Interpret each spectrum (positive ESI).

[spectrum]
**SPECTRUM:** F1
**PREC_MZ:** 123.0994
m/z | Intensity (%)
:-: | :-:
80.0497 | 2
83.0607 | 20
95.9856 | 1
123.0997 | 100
Best ion formula, uncertain: C8H12N+. What was isolated is the M+1 isotope of that ion. The spectrum may be mixed. It comes off at 12.9 min. CE 30.

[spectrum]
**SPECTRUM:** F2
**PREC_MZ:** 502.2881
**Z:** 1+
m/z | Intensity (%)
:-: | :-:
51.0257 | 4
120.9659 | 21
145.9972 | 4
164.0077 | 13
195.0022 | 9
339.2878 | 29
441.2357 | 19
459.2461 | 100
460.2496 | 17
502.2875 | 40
The ion is C23H46NNaO7P+. It comes off at 12.7 min. CE 30.

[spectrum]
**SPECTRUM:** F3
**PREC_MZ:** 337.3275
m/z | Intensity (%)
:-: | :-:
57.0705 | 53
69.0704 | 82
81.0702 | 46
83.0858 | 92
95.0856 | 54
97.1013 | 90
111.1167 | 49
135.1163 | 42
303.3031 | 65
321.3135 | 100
Best ion formula, uncertain: C22H42NO+. What was isolated is the M+1 isotope of that ion. (p = 0.87). It comes off at 13.2 min. CE 30.

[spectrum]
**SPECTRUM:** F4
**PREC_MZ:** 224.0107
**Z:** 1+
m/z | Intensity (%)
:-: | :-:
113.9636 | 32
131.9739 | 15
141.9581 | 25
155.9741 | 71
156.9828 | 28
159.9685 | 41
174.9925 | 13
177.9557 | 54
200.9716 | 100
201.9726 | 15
Reads as inorganic or metal-containing ion. (p = 0.80). It comes off at 12.7 min. CE 30.

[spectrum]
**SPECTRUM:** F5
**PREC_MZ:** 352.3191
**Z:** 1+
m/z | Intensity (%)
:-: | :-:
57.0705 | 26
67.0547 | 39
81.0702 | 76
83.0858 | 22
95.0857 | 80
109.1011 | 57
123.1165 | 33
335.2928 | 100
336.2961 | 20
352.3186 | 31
The ion is C22H42NO2+. Likely class: Fatty Acyls. (p = 1.00). It comes off at 13.1 min. CE 30.
Annotated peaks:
  352.3186 precursor
  123.1165 C9H15+
  109.1011 C8H13+
  95.0857 C7H11+
  83.0858 C6H11+
  81.0702 C6H9+
  67.0547 C5H7+
  57.0705 C4H9+

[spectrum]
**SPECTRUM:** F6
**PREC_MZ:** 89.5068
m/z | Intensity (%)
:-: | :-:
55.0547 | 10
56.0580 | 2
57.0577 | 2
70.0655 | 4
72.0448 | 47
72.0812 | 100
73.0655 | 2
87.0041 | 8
No annotation. It comes off at 12.6 min. CE 30.

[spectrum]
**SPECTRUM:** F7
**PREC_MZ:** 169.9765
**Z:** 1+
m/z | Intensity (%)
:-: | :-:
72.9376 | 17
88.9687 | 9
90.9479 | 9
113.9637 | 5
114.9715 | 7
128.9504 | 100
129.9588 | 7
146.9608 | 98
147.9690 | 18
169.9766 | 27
Reads as inorganic or metal-containing ion. (p = 0.80). It comes off at 12.7 min. CE 30.

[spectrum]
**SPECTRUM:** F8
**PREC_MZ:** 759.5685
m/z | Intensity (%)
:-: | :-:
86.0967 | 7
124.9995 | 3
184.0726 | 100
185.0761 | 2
A weak lead: PC 34:2, C42H80NO8P, [M+H]+. What was isolated is the M+1 isotope of that ion. (p = 0.50). It comes off at 12.8 min. CE 30.

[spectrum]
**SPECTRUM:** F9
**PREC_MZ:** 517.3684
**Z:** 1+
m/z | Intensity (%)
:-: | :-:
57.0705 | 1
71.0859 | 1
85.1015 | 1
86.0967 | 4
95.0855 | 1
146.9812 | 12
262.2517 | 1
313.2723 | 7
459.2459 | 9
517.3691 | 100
Fragments with one fitting formula: 95.0855 C7H11+, 86.0967 C5H12N+, 85.1015 C6H13+, 71.0859 C5H11+. Commonly read as 86.0967 (leucine or isoleucine immonium), though other structures fit. It comes off at 13.0 min. CE 30.

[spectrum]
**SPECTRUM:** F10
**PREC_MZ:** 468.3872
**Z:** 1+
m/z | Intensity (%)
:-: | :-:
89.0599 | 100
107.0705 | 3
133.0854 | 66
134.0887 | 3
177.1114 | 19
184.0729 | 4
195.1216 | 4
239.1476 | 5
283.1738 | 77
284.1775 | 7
C24H54NO7+; most likely C24H50O7 as [M+NH4]+. No structure assigned. Likely class: Organooxygen compounds. (p = 0.84). It comes off at 13.0 min. CE 30.
Possible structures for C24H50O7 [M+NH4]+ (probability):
  Hexaethylene glycol monododecyl ether, CCCCCCCCCCCCOCCOCCOCCOCCOCCOCCO, p=0.38
  CCCCCCCCCCC(C)OCCOCCOCCOCCOCCOCCO (in silico), p=0.05
  not listed, p=0.57

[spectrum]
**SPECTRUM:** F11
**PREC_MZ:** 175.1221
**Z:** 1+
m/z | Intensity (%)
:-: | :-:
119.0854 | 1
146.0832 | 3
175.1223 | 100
C11H15N2+; most likely C11H14N2 as [M+H]+. No structure assigned. (p = 0.83). It comes off at 13.0 min. CE 30.
Annotated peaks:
  175.1223 precursor
  146.0832 C9H10N2+•
  119.0854 C9H11+ (loss of C2H4N2)

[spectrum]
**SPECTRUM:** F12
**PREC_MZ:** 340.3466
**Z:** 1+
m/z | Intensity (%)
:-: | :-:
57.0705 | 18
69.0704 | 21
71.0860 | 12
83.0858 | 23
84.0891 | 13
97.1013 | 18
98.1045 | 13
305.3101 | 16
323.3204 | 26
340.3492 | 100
Best ion formula, uncertain: C22H44NO+. What was isolated is the M+2 isotope of that ion. (p = 0.79). It comes off at 13.1 min. CE 30.

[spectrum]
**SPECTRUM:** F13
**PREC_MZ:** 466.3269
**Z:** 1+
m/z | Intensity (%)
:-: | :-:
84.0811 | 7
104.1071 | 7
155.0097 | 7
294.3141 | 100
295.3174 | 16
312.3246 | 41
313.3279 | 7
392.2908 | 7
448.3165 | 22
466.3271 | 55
The ion is C23H49NO6P+. It comes off at 12.6 min. CE 30.

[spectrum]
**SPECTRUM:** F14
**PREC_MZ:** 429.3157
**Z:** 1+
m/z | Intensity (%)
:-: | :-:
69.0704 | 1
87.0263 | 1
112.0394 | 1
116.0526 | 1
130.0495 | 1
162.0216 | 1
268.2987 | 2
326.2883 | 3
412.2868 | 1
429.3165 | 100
Best ion formula, uncertain: C22H46NaO6+. This ion alone may not settle the call. It comes off at 13.1 min. CE 30.

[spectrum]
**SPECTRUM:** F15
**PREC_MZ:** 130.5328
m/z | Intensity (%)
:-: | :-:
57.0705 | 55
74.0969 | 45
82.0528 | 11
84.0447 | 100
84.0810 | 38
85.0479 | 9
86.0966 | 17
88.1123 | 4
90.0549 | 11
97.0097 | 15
Unknown. The spectrum may be mixed. It comes off at 12.9 min. CE 30.

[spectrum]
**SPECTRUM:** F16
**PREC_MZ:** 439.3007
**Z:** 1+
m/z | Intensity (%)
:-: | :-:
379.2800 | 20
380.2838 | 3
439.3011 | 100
Best ion formula, uncertain: C23H44NaO6+. This scan alone may not settle the call. It comes off at 12.9 min. CE 30.

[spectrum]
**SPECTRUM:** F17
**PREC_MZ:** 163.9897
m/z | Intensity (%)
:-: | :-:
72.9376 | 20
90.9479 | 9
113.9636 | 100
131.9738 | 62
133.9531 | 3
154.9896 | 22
Reads as inorganic or metal-containing ion. (p = 0.80). It comes off at 12.7 min. CE 30.

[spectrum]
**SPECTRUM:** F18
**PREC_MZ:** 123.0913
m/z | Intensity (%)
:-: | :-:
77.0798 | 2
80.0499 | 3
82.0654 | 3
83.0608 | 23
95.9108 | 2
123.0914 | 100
Ranked ion formulas (unconfirmed): C7H11N2+ (score 0.81, explains 76%). Top candidate: [M+H]+ of C7H10N2. Under C7H11N2+: fragments: 83.0608 C4H7N2+, 82.0654 C5H8N+, 80.0499 C5H6N+. The spectrum may be mixed. It comes off at 12.8 min. CE 30.

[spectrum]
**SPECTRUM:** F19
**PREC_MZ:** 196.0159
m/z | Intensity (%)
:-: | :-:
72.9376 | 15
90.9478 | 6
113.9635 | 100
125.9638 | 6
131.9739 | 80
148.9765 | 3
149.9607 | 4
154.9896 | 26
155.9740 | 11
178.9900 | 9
Reads as inorganic or metal-containing ion. (p = 0.80). It comes off at 12.7 min. CE 30.

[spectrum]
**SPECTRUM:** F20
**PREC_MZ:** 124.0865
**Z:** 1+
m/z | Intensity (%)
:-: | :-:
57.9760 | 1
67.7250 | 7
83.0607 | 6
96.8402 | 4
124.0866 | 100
The ion is C6H10N3+. This scan alone may not settle the call. It comes off at 13.0 min. CE 30.

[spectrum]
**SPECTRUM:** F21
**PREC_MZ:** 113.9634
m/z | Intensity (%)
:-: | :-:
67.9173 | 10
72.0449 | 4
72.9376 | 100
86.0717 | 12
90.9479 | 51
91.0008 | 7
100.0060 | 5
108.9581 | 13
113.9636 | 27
Likely iron adduct ion: FeC2H4NO+. (p = 0.97). It comes off at 12.7 min. CE 30.

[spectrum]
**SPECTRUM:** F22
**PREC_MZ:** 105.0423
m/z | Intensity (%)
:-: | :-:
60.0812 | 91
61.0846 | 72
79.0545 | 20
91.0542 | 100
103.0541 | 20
Not annotated. It comes off at 12.8 min. CE 30.

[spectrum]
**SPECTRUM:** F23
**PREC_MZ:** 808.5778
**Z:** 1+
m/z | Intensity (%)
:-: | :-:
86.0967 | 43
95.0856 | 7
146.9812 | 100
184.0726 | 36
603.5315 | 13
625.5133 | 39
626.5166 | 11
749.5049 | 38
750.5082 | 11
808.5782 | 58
C44H84NNaO8P+; most likely C44H84NO8P as [M+Na]+. No structure assigned. Likely class: Glycerophospholipids. (p = 0.70). It comes off at 13.2 min. CE 30.
Annotated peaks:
  808.5782 precursor
  603.5315 C37H72NaO4+
  146.9812 C2H5NaO4P+
  95.0856 C7H11+
  86.0967 C5H12N+

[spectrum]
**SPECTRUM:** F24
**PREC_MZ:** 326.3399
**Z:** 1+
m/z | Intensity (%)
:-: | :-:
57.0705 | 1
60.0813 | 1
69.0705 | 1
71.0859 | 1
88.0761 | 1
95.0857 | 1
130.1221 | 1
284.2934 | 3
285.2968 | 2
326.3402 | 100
C21H44NO+; most likely C21H43NO as [M+H]+. No structure assigned. Likely class: Fatty Acyls. (p = 0.96). It comes off at 12.9 min. CE 30.
Annotated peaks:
  326.3402 precursor
  130.1221 C7H16NO+
  95.0857 C7H11+
  88.0761 C4H10NO+
  71.0859 C5H11+
  69.0705 C5H9+
  60.0813 C3H10N+
  57.0705 C4H9+
Possible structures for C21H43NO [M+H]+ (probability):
  N-propyloctadecanamide, CCCCCCCCCCCCCCCCCC(=O)NCCC, p=0.11
  16-methyl-N-propylheptadecanamide, CCCNC(=O)CCCCCCCCCCCCCCC(C)C, p=0.10
  N-ethyl-N-methyloctadecanamide, CCCCCCCCCCCCCCCCCC(=O)N(C)CC, p=0.04
  not listed, p=0.75

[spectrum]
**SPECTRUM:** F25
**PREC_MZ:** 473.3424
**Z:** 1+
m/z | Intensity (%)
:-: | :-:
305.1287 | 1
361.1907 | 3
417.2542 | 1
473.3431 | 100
Best ion formula, uncertain: C24H50NaO7+. This ion alone may not settle the call. It comes off at 13.0 min. CE 30.

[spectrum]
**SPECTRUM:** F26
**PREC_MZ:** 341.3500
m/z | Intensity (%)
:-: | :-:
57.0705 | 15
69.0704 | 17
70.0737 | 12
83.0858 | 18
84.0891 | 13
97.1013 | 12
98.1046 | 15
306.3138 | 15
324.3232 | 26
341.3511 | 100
Losses from the precursor: H2O + NH3 to 306.3138. Fragments with one fitting formula: 97.1013 C7H13+, 83.0858 C6H11+, 69.0704 C5H9+. It comes off at 13.1 min. CE 30.

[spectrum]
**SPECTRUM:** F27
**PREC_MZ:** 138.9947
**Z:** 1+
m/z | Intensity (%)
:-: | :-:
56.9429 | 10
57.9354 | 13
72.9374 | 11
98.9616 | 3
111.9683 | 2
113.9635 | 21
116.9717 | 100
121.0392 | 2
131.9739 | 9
Reads as inorganic or metal-containing ion. (p = 0.80). It comes off at 12.7 min. CE 30.

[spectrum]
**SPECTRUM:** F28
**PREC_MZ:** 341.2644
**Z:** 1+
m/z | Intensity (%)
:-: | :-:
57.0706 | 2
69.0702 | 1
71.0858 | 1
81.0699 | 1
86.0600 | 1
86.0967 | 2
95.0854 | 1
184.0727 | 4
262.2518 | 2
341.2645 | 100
Fragments with one fitting formula: 95.0854 C7H11+, 86.0967 C5H12N+, 86.0600 C4H8NO+, 81.0699 C6H9+, 71.0858 C5H11+, 69.0702 C5H9+. It comes off at 13.0 min. CE 30.

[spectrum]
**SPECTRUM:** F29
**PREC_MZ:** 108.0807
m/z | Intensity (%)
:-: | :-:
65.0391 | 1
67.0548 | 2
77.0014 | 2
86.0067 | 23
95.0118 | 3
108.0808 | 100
The ion is C7H10N+. It comes off at 12.7 min. CE 30.

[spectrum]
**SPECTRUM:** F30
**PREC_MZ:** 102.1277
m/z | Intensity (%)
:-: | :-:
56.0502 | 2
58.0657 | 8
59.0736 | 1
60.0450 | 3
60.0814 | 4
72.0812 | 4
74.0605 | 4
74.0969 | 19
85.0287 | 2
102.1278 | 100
Likely Triethylamine, CCN(CC)CC (C6H15N, [M+H]+). Likely class: Organonitrogen compounds. (p = 0.75). It comes off at 12.7 min. CE 30.
Annotated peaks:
  102.1278 precursor
  74.0969 C4H12N+ (loss of C2H4)
  72.0812 C4H10N+ (loss of C2H6)
  60.0814 C3H10N+ (loss of C3H6)
  58.0657 C3H8N+ (loss of C3H8)
Possible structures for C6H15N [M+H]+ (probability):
  Triethylamine, CCN(CC)CC, p=0.75
  not listed, p=0.25

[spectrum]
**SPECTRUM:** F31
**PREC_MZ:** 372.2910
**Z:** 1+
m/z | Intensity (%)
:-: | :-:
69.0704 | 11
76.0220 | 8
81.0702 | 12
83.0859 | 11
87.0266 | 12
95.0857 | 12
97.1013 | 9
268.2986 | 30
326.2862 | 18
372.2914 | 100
C21H42NO2S+; most likely C21H41NO2S as [M+H]+. No structure assigned. Likely class: Carboxylic acids and derivatives. (p = 0.92). It comes off at 13.0 min. CE 30.
Annotated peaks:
  372.2914 precursor
  326.2862 C20H40NS+ (loss of CH2O2)
  97.1013 C7H13+
  95.0857 C7H11+
  87.0266 C4H7S+
  83.0859 C6H11+
  81.0702 C6H9+
  76.0220 C2H6NS+
  69.0704 C5H9+
Possible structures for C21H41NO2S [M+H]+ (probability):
  CCCCCCCCCCCCCCCCCC1NC(C(=O)O)CS1 (in silico), p=0.20
  not listed, p=0.80

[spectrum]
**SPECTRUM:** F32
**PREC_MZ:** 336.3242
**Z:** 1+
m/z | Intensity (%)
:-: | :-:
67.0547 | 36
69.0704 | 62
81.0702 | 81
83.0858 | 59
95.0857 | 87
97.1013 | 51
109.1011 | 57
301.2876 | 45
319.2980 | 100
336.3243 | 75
The ion is C22H42NO+. (p = 0.99). It comes off at 13.0 min. CE 30.
Annotated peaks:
  336.3243 precursor
  301.2876 C22H37+ (loss of H2O + NH3)
  109.1011 C8H13+
  97.1013 C7H13+
  95.0857 C7H11+
  83.0858 C6H11+
  81.0702 C6H9+
  69.0704 C5H9+
  67.0547 C5H7+

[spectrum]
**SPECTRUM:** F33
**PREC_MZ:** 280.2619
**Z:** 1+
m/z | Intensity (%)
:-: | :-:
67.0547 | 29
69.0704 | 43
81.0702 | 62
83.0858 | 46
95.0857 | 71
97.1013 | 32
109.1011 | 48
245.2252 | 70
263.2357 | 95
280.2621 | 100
The ion is C18H34NO+. Likely class: Fatty Acyls. (p = 1.00). It comes off at 12.9 min. CE 30.
Annotated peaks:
  280.2621 precursor
  109.1011 C8H13+
  97.1013 C7H13+
  95.0857 C7H11+
  83.0858 C6H11+
  81.0702 C6H9+
  69.0704 C5H9+
  67.0547 C5H7+

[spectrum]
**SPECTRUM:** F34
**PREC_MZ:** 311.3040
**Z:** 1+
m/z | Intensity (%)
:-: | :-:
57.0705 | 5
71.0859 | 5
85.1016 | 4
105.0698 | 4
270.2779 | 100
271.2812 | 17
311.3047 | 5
Best ion formula, uncertain: C19H39N2O+. This ion alone may not settle the call. It comes off at 12.7 min. CE 30.

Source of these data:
Organism: Homo sapiens
Treatment: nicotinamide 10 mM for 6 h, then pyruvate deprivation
Material: colorectal cancer cells
Method: positive mode, HSS T3 reversed phase
Time: 72 h pyruvate deprivation
Strain: RKO
Run details: genotype: wild-type
Project: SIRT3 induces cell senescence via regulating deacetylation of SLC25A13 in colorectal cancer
